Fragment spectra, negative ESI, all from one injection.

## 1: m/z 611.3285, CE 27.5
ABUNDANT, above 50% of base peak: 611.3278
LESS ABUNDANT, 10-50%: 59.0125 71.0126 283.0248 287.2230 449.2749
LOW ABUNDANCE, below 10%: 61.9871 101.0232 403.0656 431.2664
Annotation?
Mass differences fit C6H12O6 to 431.2664, C12H20O10 to 287.2230.

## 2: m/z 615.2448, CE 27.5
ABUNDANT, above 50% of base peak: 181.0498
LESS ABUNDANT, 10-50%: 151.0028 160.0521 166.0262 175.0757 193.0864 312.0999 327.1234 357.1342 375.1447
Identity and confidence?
Ion formula probably C33H35N4O8-.
Peak assignments: 375.1447 = C20H23O7- | 357.1342 = C20H21O6- | 327.1234 = C19H19O5- | 312.0999 = C16H14N3O4- | 193.0864 = C11H13O3- | 181.0498 = C7H7N3O3-• | 175.0757 = C9H9N3O-• | 166.0262 = C6H4N3O3- | 160.0521 = C8H6N3O-

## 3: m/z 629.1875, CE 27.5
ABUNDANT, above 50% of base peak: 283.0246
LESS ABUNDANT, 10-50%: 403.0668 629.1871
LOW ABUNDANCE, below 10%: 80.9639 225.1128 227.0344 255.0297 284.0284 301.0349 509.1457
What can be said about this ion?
Ion formula probably C31H33O14-.
Peak assignments: 629.1871 = precursor | 509.1457 = C27H25O10- | 403.0668 = C19H15O10- | 301.0349 = C15H9O7- | 227.0344 = C13H7O4- | 225.1128 = C12H17O4-

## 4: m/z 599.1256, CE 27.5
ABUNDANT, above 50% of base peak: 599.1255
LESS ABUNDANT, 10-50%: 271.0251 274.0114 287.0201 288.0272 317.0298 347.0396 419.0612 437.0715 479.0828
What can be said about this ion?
Ion formula probably C25H27O17-. Likely class: Benzopyrans.
Peak assignments: 599.1255 = precursor | 479.0828 = C21H19O13- | 317.0298 = C15H9O8- | 288.0272 = C14H8O7-•

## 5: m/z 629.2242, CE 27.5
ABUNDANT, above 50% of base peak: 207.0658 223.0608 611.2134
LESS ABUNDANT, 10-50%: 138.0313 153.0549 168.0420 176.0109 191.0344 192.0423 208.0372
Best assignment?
Ion formula probably C32H37O13-.
Peak assignments: 611.2134 = C32H35O12- (H2O lost) | 223.0608 = C11H11O5- | 208.0372 = C10H8O5-• | 207.0658 = C11H11O4- | 192.0423 = C10H8O4-• | 191.0344 = C10H7O4-

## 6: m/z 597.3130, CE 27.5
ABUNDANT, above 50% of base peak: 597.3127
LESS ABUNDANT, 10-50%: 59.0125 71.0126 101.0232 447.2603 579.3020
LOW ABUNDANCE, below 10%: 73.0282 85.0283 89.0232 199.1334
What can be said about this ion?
Tentative formulas, best first: C28H45N4O10- 0.36.

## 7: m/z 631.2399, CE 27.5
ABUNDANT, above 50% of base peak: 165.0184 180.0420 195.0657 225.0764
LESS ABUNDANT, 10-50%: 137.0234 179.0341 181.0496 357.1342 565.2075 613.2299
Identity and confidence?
Mass differences fit H2O to 613.2299. Tentative formulas, best first: C33H35N4O9- 0.39.

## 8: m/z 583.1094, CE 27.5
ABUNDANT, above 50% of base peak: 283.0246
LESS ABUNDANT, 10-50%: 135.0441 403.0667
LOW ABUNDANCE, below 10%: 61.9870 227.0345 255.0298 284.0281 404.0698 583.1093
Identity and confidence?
Ion formula probably C28H23O14-.
Peak assignments: 583.1093 = precursor | 403.0667 = C19H15O10- | 227.0345 = C13H7O4-

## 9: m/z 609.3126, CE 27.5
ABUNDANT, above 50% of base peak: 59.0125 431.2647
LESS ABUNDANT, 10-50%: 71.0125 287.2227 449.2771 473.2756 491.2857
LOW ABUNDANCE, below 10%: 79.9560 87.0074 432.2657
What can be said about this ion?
Tentative formulas, best first: C29H45N4O10- 0.10.

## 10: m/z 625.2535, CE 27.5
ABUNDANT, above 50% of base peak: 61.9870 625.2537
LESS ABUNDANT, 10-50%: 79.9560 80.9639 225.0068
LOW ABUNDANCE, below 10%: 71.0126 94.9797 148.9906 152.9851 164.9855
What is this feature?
Ion formula probably C27H45O14S-.

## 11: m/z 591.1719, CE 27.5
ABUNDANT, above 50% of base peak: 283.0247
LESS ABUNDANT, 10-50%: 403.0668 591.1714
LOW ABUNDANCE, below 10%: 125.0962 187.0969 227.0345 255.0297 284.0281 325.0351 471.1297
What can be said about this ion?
Likely formula C28H32O14 ([M-H]-, ion C28H31O14-).
Peak assignments: 591.1714 = precursor | 471.1297 = C24H23O10- | 403.0668 = C19H15O10- | 325.0351 = C17H9O7- | 227.0345 = C13H7O4- | 187.0969 = C9H15O4-

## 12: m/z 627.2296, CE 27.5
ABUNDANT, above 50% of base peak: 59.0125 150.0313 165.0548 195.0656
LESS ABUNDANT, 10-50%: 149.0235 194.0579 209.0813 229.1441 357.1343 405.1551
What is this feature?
Tentatively Citrusin B, COc1cc(C(O)C(CO)Oc2c(OC)cc(C=CCO)cc2OC)ccc1OC1OC(CO)C(O)C(O)C1O or a related isomer (C27H36O13, [M+CH3COO]-). Likely class: Lignan glycosides.
Peak assignments: 405.1551 = C21H25O8- | 357.1343 = C20H21O6- | 229.1441 = C12H21O4- | 209.0813 = C11H13O4- | 195.0656 = C10H11O4- | 194.0579 = C10H10O4-•
Candidates for C27H36O13 [M+CH3COO]-, with the chance of each: 38% Citrusin B, COc1cc(C(O)C(CO)Oc2c(OC)cc(C=CCO)cc2OC)ccc1OC1OC(CO)C(O)C(O)C1O | 62% not listed

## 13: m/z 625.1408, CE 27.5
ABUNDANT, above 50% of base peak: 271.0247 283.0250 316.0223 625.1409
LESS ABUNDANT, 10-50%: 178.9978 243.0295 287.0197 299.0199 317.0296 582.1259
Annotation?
[M-H]- of C27H30O17; probably myricetin-3-rutinoside, CC1OC(OCC2OC(Oc3c(-c4cc(O)c(O)c(O)c4)oc4cc(O)cc(O)c4c3=O)C(O)C(O)C2O)C(O)C(O)C1O or a near isomer. Likely class: Flavonoids.
Peak assignments: 625.1409 = precursor | 316.0223 = C15H8O8-• | 243.0295 = C13H7O5-

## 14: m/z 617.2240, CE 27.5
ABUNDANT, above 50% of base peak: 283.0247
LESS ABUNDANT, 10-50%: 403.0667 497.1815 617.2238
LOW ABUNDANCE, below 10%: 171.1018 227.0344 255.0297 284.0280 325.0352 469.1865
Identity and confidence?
Ion formula probably C31H37O13-.
Peak assignments: 617.2238 = precursor | 497.1815 = C27H29O9- | 469.1865 = C26H29O8- | 403.0667 = C19H15O10- | 325.0352 = C17H9O7- | 227.0344 = C13H7O4-

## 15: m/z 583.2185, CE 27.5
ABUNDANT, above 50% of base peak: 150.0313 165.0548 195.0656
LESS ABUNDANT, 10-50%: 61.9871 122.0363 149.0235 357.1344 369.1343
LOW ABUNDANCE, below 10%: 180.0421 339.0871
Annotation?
Low-mass fragments fit 150.0313 C6H4N3O2-, 122.0363 C5H4N3O-. Tentative formulas, best first: C32H31N4O7- 0.13.

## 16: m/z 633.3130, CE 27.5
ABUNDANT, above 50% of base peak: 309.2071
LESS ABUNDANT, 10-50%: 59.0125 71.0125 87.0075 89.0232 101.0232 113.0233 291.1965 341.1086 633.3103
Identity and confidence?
Composition C30H49O14-; not identified further.

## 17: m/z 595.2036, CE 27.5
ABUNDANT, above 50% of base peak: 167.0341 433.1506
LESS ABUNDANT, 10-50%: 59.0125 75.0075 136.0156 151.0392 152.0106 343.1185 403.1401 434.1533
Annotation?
Tentative formulas, best first: C29H31N4O10- 0.16.

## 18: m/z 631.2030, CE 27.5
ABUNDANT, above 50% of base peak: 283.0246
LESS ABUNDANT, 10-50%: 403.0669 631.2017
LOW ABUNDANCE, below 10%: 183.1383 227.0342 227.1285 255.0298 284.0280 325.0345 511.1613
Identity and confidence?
Likely formula C31H36O14 ([M-H]-, ion C31H35O14-). Likely class: Flavonoids.
Peak assignments: 631.2017 = precursor | 511.1613 = C27H27O10- | 403.0669 = C19H15O10- | 227.1285 = C12H19O4- | 183.1383 = C11H19O2-

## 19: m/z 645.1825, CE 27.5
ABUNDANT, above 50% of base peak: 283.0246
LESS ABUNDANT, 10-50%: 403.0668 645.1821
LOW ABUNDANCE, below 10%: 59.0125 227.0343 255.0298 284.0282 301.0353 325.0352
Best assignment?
Ion formula probably C31H33O15-.
Peak assignments: 645.1821 = precursor | 403.0668 = C19H15O10- | 301.0353 = C15H9O7-

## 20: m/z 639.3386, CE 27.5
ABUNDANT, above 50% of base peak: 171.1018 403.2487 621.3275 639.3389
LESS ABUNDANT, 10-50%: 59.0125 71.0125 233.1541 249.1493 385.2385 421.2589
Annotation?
Ion formula probably C33H51O12-.
Peak assignments: 639.3389 = precursor | 621.3275 = C33H49O11- (H2O lost) | 421.2589 = C24H37O6- | 403.2487 = C24H35O5- | 385.2385 = C24H33O4- | 249.1493 = C15H21O3- | 233.1541 = C15H21O2-

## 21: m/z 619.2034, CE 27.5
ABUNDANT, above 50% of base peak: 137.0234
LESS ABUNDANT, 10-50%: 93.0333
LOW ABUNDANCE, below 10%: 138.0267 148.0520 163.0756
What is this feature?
Tentative formulas, best first: C31H31N4O10- 0.10.

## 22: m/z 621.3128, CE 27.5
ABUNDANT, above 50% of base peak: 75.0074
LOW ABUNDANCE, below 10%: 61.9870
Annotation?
Tentative formulas, best first: C30H45N4O10- 0.08.

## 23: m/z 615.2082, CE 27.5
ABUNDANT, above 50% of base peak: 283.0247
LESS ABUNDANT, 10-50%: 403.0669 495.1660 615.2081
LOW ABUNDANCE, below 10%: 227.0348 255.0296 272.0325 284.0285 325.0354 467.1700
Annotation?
Likely formula C31H36O13 ([M-H]-, ion C31H35O13-).
Peak assignments: 615.2081 = precursor | 495.1660 = C27H27O9- | 403.0669 = C19H15O10- | 325.0354 = C17H9O7- | 227.0348 = C13H7O4-

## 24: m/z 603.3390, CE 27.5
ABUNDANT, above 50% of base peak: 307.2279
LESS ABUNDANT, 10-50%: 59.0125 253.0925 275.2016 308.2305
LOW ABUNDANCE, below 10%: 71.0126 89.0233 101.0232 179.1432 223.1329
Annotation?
Tentative formulas, best first: C31H47N4O8- 0.11.

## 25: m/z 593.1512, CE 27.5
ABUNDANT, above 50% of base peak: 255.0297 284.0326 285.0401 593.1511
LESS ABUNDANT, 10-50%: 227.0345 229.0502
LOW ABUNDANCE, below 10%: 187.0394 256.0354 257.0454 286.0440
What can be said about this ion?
Tentatively kaempferol-3-O-rutinoside, CC1OC(OCC2OC(Oc3c(-c4ccc(O)cc4)oc4cc(O)cc(O)c4c3=O)C(O)C(O)C2O)C(O)C(O)C1O or a related isomer (C27H30O15, [M-H]-). Likely class: Flavonoids.
Peak assignments: 593.1511 = precursor | 285.0401 = C15H9O6- | 284.0326 = C15H8O6-• | 257.0454 = C14H9O5- | 229.0502 = C13H9O4- | 227.0345 = C13H7O4-
Candidates for C27H30O15 [M-H]-, with the chance of each: 67% kaempferol-3-O-rutinoside, CC1OC(OCC2OC(Oc3c(-c4ccc(O)cc4)oc4cc(O)cc(O)c4c3=O)C(O)C(O)C2O)C(O)C(O)C1O | 3% Kaempferol-3-O-glucoside-3''-rhamnoside, CC1OC(OC2C(O)C(CO)OC(Oc3c(-c4ccc(O)cc4)oc4cc(O)cc(O)c4c3=O)C2O)C(O)C(O)C1O | 3% Kaempferol-7-O-neohesperidoside, CC1OC(OC2C(Oc3c(-c4ccc(O)cc4)oc4cc(O)cc(O)c4c3=O)OC(CO)C(O)C2O)C(O)C(O)C1O | 27% not listed

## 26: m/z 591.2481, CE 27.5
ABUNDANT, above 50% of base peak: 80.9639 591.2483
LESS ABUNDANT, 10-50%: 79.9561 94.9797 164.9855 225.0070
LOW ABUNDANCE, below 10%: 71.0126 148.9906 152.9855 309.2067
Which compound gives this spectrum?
Likely formula C27H44O12S ([M-H]-, ion C27H43O12S-).

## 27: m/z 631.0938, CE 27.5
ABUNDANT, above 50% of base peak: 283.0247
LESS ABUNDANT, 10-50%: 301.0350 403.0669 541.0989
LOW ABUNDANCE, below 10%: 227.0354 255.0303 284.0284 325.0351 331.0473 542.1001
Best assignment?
Likely formula C27H22O15 ([M+HCOO]-, ion C28H23O17-).
Peak assignments: 541.0989 = C26H21O13- (C2H2O4 lost) | 403.0669 = C19H15O10- | 331.0473 = C16H11O8- | 325.0351 = C17H9O7- | 301.0350 = C15H9O7- | 227.0354 = C13H7O4-

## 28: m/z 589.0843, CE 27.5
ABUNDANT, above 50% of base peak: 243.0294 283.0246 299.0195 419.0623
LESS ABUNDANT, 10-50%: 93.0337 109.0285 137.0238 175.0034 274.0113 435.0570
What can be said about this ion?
Unassigned.

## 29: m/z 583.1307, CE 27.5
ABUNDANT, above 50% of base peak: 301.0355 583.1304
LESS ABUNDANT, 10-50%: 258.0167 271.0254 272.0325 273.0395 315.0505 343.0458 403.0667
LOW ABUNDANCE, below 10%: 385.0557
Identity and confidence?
[M-H]- of C25H28O16; probably Neomangiferin, O=c1c2cc(OC3OC(CO)C(O)C(O)C3O)c(O)cc2oc2cc(O)c(C3OC(CO)C(O)C(O)C3O)c(O)c12 or a near isomer. Likely class: Benzopyrans.
Peak assignments: 583.1304 = precursor | 403.0667 = C19H15O10- | 343.0458 = C17H11O8- | 315.0505 = C16H11O7- | 301.0355 = C15H9O7- | 272.0325 = C14H8O6-•

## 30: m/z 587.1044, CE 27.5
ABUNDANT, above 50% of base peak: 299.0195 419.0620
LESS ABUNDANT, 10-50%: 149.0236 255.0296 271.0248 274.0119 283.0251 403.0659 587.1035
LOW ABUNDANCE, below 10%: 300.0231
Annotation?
Ion formula probably C27H23O15-.
Peak assignments: 587.1035 = precursor | 419.0620 = C19H15O11-

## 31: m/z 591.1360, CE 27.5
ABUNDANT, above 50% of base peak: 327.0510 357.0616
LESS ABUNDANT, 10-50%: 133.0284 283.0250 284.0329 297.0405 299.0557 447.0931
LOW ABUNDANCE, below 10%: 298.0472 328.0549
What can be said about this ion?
Tentatively CC(O)(CC(=O)O)CC(=O)OCC1OC(c2c(O)cc(O)c3c(=O)cc(-c4ccc(O)c(O)c4)oc23)C(O)C(O)C1O or a related isomer (C27H28O15, [M-H]-). Likely class: Flavonoids.
Peak assignments: 447.0931 = C21H19O11- | 357.0616 = C18H13O8- | 327.0510 = C17H11O7- | 299.0557 = C16H11O6- | 297.0405 = C16H9O6- | 284.0329 = C15H8O6-•
Candidates for C27H28O15 [M-H]-, with the chance of each: 10% CC(O)(CC(=O)O)CC(=O)OCC1OC(c2c(O)cc(O)c3c(=O)cc(-c4ccc(O)c(O)c4)oc23)C(O)C(O)C1O | 90% not listed

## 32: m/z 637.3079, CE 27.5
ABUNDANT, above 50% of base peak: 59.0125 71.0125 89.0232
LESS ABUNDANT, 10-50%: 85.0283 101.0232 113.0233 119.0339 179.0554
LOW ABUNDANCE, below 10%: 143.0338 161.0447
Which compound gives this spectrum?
Tentative formulas, best first: C30H45N4O11- 0.12.

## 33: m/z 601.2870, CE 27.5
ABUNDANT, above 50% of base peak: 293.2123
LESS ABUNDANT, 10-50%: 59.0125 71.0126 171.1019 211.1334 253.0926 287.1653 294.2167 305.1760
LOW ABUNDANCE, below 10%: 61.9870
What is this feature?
Tentative formulas, best first: C30H41N4O9- 0.10.

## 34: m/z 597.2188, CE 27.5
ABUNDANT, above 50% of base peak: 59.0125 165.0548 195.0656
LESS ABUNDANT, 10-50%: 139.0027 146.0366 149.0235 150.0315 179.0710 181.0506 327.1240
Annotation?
Low-mass fragments fit 150.0315 C6H4N3O2-.

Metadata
Organism listed for the study: Bombax ceiba
Mass spectrometer: Q Exactive
Project: Reference metabolome of Bombax ceiba, several tissues, redundant spectra removed
